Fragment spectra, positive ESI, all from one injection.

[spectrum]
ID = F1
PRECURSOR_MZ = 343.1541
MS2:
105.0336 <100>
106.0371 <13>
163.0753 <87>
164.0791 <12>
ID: Tentatively Di(propylene glycol) dibenzoate, CC(COCC(C)OC(=O)c1ccccc1)OC(=O)c1ccccc1 (C20H22O5, [M+H]+). Class: Benzene and substituted derivatives. Estimated probability 0.61. Retention time: 0.1 min.
Peaks: m/z 105.0336 C7H5O+; m/z 163.0753 C10H11O2+
Chance of each structure for C20H22O5 [M+H]+: 0.61 Di(propylene glycol) dibenzoate, CC(COCC(C)OC(=O)c1ccccc1)OC(=O)c1ccccc1; 0.11 2-(2-benzoyloxypropoxy)propyl benzoate, CC(COC(=O)c1ccccc1)OCC(C)OC(=O)c1ccccc1; 0.10 3-(3-benzoyloxypropoxy)propyl benzoate, O=C(OCCCOCCCOC(=O)c1ccccc1)c1ccccc1; 0.09 2-(1-benzoyloxypropan-2-yloxy)propyl benzoate, CC(COC(=O)c1ccccc1)OC(C)COC(=O)c1ccccc1; 0.09 something else

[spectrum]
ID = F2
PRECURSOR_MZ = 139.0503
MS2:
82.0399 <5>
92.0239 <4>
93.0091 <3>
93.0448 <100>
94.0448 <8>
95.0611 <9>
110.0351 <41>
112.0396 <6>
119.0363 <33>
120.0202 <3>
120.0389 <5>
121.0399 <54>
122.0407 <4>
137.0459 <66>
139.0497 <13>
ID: Likely Urocanic acid, O=C(O)C=Cc1cnc[nH]1 (C6H6N2O2, [M+H]+). Class: Azoles. Estimated probability 0.83. Retention time: 0.3 min.
Peaks: m/z 93.0448 C5H5N2+ (CH2O2 lost); m/z 95.0611 C5H7N2+ (CO2 lost); m/z 121.0399 C6H5N2O+ (H2O lost)
Chance of each structure for C6H6N2O2 [M+H]+: 0.83 Urocanic acid, O=C(O)C=Cc1cnc[nH]1; 0.06 2-(1H-pyrimidin-6-ylidene)acetic acid, O=C(O)C=C1C=CN=CN1; 0.11 something else

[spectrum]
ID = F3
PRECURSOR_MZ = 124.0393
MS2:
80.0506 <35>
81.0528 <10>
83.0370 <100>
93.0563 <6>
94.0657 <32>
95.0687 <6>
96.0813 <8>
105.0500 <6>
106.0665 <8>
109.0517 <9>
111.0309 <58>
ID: Likely nicotinic acid, O=C(O)c1cccnc1 (C6H5NO2, [M+H]+). Class: Pyridines and derivatives. A better scan would help confirm this. Estimated probability 0.80. Retention time: 0.4 min.
Peaks: m/z 80.0506 C5H6N+ (CO2 lost)
Chance of each structure for C6H5NO2 [M+H]+: 0.80 nicotinic acid, O=C(O)c1cccnc1; 0.20 something else

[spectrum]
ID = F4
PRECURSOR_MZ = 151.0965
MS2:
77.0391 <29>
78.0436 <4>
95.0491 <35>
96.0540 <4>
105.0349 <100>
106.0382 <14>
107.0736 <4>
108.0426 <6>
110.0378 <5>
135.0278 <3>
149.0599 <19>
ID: Ion formula C6H15O4+; adduct and structure open. Much of the strong signal is not assigned to this ion. Retention time: 0.4 min.

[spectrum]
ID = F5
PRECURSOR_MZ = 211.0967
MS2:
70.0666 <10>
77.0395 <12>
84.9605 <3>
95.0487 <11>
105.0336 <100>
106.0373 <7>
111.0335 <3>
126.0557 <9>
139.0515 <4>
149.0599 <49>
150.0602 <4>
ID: Likely 2-(2-Hydroxyethoxy)ethyl benzoate, O=C(OCCOCCO)c1ccccc1 (C11H14O4, [M+H]+). Class: Benzene and substituted derivatives. Estimated probability 0.73. Retention time: 0.4 min.
Peaks: m/z 77.0395 C6H5+ phenyl; m/z 95.0487 C6H7O+; m/z 105.0336 C7H5O+ benzoyl; m/z 149.0599 C9H9O2+ (C2H6O2 lost)
Chance of each structure for C11H14O4 [M+H]+: 0.73 2-(2-Hydroxyethoxy)ethyl benzoate, O=C(OCCOCCO)c1ccccc1; 0.27 something else

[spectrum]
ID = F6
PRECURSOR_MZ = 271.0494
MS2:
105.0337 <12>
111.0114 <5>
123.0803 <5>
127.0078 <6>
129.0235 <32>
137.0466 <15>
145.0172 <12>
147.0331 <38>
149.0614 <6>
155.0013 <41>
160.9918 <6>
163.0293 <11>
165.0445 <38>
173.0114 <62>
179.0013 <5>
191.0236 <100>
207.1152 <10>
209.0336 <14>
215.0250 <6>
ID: Reads as metal adduct ion. Estimated probability 0.62. Retention time: 0.5 min.

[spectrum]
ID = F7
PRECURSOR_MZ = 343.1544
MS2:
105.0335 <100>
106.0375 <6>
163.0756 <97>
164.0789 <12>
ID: Tentatively Di(propylene glycol) dibenzoate, CC(COCC(C)OC(=O)c1ccccc1)OC(=O)c1ccccc1 (C20H22O5, [M+H]+). Class: Benzene and substituted derivatives. Estimated probability 0.61. Retention time: 0.6 min.
Peaks: m/z 105.0335 C7H5O+; m/z 163.0756 C10H11O2+
Chance of each structure for C20H22O5 [M+H]+: 0.61 Di(propylene glycol) dibenzoate, CC(COCC(C)OC(=O)c1ccccc1)OC(=O)c1ccccc1; 0.11 2-(2-benzoyloxypropoxy)propyl benzoate, CC(COC(=O)c1ccccc1)OCC(C)OC(=O)c1ccccc1; 0.10 3-(3-benzoyloxypropoxy)propyl benzoate, O=C(OCCCOCCCOC(=O)c1ccccc1)c1ccccc1; 0.09 2-(1-benzoyloxypropan-2-yloxy)propyl benzoate, CC(COC(=O)c1ccccc1)OC(C)COC(=O)c1ccccc1; 0.09 something else

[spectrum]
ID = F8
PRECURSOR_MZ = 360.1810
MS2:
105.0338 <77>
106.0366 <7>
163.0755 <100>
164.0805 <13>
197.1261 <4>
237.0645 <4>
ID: Tentatively Di(propylene glycol) dibenzoate, CC(COCC(C)OC(=O)c1ccccc1)OC(=O)c1ccccc1 (C20H22O5, [M+NH4]+). Class: Benzene and substituted derivatives. Estimated probability 0.63. Retention time: 0.6 min.
Peaks: m/z 105.0338 C7H5O+; m/z 163.0755 C10H11O2+
Chance of each structure for C20H22O5 [M+NH4]+: 0.63 Di(propylene glycol) dibenzoate, CC(COCC(C)OC(=O)c1ccccc1)OC(=O)c1ccccc1; 0.14 2-(2-benzoyloxypropoxy)propyl benzoate, CC(COC(=O)c1ccccc1)OCC(C)OC(=O)c1ccccc1; 0.06 2-(1-benzoyloxypropan-2-yloxy)propyl benzoate, CC(COC(=O)c1ccccc1)OC(C)COC(=O)c1ccccc1; 0.04 3-(3-benzoyloxypropoxy)propyl benzoate, O=C(OCCCOCCCOC(=O)c1ccccc1)c1ccccc1; 0.13 something else

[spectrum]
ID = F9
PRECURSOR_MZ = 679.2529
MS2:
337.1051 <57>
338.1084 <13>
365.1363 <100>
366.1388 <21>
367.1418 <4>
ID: Formula candidates: C38H40NaO10+ 0.16. Retention time: 0.7 min.

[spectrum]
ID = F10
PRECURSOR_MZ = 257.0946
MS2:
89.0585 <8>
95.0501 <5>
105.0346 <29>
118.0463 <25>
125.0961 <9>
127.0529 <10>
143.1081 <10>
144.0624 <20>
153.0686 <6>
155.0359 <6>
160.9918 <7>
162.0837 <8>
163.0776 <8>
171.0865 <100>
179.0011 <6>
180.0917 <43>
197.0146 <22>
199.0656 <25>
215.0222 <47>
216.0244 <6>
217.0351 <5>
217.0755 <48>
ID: Reads as metal adduct ion. Estimated probability 0.50. Retention time: 1.0 min.

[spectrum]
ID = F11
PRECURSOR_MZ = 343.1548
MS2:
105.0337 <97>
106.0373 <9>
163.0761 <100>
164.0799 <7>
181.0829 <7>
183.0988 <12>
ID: Tentatively Di(propylene glycol) dibenzoate, CC(COCC(C)OC(=O)c1ccccc1)OC(=O)c1ccccc1 (C20H22O5, [M+H]+). Estimated probability 0.60. Retention time: 1.2 min.
Peaks: m/z 105.0337 C7H5O+; m/z 163.0761 C10H11O2+
Chance of each structure for C20H22O5 [M+H]+: 0.60 Di(propylene glycol) dibenzoate, CC(COCC(C)OC(=O)c1ccccc1)OC(=O)c1ccccc1; 0.11 2-(2-benzoyloxypropoxy)propyl benzoate, CC(COC(=O)c1ccccc1)OCC(C)OC(=O)c1ccccc1; 0.10 3-(3-benzoyloxypropoxy)propyl benzoate, O=C(OCCCOCCCOC(=O)c1ccccc1)c1ccccc1; 0.09 2-(1-benzoyloxypropan-2-yloxy)propyl benzoate, CC(COC(=O)c1ccccc1)OC(C)COC(=O)c1ccccc1; 0.10 something else

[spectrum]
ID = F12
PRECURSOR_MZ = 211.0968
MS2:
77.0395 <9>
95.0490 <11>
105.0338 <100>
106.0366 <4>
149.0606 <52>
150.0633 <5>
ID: Likely 2-(2-Hydroxyethoxy)ethyl benzoate, O=C(OCCOCCO)c1ccccc1 (C11H14O4, [M+H]+). Class: Benzene and substituted derivatives. Estimated probability 0.75. Retention time: 1.2 min.
Peaks: m/z 77.0395 C6H5+ phenyl; m/z 95.0490 C6H7O+; m/z 105.0338 C7H5O+ benzoyl; m/z 149.0606 C9H9O2+ (C2H6O2 lost)
Chance of each structure for C11H14O4 [M+H]+: 0.75 2-(2-Hydroxyethoxy)ethyl benzoate, O=C(OCCOCCO)c1ccccc1; 0.25 something else

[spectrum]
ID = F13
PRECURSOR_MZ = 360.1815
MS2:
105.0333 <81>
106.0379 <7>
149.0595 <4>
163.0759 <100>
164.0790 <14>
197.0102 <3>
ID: Tentatively Di(propylene glycol) dibenzoate, CC(COCC(C)OC(=O)c1ccccc1)OC(=O)c1ccccc1 (C20H22O5, [M+NH4]+). Class: Benzene and substituted derivatives. Estimated probability 0.62. Retention time: 1.2 min.
Peaks: m/z 105.0333 C7H5O+; m/z 149.0595 C9H9O2+; m/z 163.0759 C10H11O2+
Chance of each structure for C20H22O5 [M+NH4]+: 0.62 Di(propylene glycol) dibenzoate, CC(COCC(C)OC(=O)c1ccccc1)OC(=O)c1ccccc1; 0.14 2-(2-benzoyloxypropoxy)propyl benzoate, CC(COC(=O)c1ccccc1)OCC(C)OC(=O)c1ccccc1; 0.06 2-(1-benzoyloxypropan-2-yloxy)propyl benzoate, CC(COC(=O)c1ccccc1)OC(C)COC(=O)c1ccccc1; 0.04 3-(3-benzoyloxypropoxy)propyl benzoate, O=C(OCCCOCCCOC(=O)c1ccccc1)c1ccccc1; 0.14 something else

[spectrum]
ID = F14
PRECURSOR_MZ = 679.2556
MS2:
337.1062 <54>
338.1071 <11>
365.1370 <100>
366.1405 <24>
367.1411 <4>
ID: Formula candidates: C33H44O13P+ 0.22; C38H40NaO10+ 0.08. Retention time: 1.2 min.

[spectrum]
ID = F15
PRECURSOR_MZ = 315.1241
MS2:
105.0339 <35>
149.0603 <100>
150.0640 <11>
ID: Tentatively Diethylene glycol dibenzoate, O=C(OCCOCCOC(=O)c1ccccc1)c1ccccc1 (C18H18O5, [M+H]+). Estimated probability 0.56. Retention time: 1.7 min.
Peaks: m/z 105.0339 C7H5O+; m/z 149.0603 C9H9O2+
Chance of each structure for C18H18O5 [M+H]+: 0.56 Diethylene glycol dibenzoate, O=C(OCCOCCOC(=O)c1ccccc1)c1ccccc1; 0.44 something else

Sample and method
Organism or sample type: Homo sapiens
Acquired on: maXis
Study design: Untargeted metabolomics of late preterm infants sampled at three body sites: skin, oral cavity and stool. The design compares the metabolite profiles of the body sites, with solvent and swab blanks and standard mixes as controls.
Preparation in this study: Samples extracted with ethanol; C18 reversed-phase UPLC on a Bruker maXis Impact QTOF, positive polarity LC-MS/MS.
Method: C18 RP-UPLC maXis Impact positive mode
Material: oral cavity swab
Clinical group: healthy late preterm infant
